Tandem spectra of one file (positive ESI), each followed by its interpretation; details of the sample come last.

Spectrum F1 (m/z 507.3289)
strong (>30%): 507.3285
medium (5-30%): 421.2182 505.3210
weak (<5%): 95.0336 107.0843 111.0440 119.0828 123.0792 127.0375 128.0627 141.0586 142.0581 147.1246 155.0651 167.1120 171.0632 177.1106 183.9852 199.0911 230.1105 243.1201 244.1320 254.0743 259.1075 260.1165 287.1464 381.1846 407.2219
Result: The ion is C29H47O7+. A better scan would help confirm this. Observed at 367 s.

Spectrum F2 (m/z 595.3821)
strong (>30%): 595.3821 [C31H56NaO9+ precursor]
medium (5-30%): 155.0647 301.1423 319.2239 [C18H32NaO3+] 331.1745 509.2708 [C25H42NaO9+] 517.3721
weak (<5%): 112.0444 127.0374 [C4H8NaO3+] 140.0834 141.0505 170.0871 178.1288 199.0956 [C10H15O4+] 200.0972 227.1216 227.1662 243.1185 271.1561 302.1553 317.2114 [C20H29O3+] 320.2334 399.2250 469.2445 518.3846 523.2885 [C26H44NaO9+] 563.3679 593.3632
Result: Likely formula C31H56O9 ([M+Na]+, ion C31H56NaO9+). A better scan would help confirm this. Estimated probability 0.90. Observed at 364 s.
Structure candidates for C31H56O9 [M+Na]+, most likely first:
  CCCCCCC(C)(C)c1ccc(OCCOCCOCCOCCOCCOCCOCCOCCO)cc1 (10%)
  none of these (90%)

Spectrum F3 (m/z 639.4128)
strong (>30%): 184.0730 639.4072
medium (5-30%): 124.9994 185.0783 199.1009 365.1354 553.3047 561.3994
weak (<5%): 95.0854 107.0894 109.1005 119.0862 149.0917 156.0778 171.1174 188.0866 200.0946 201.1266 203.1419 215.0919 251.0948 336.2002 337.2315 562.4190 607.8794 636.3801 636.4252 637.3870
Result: Small ions: 171.1174 C13H15+, 149.0917 C5H13N2O3+, 119.0862 C9H11+, 109.1005 C8H13+, 95.0854 C7H11+. Observed at 364 s.

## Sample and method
Study organism: Homo sapiens
Acquired on: maXis
Preparation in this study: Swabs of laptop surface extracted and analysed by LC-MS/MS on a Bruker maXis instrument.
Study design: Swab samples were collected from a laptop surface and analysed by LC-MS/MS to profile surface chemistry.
Setting: laptop surface
Material: laptop surface swab
Study: laptop v3
MassIVE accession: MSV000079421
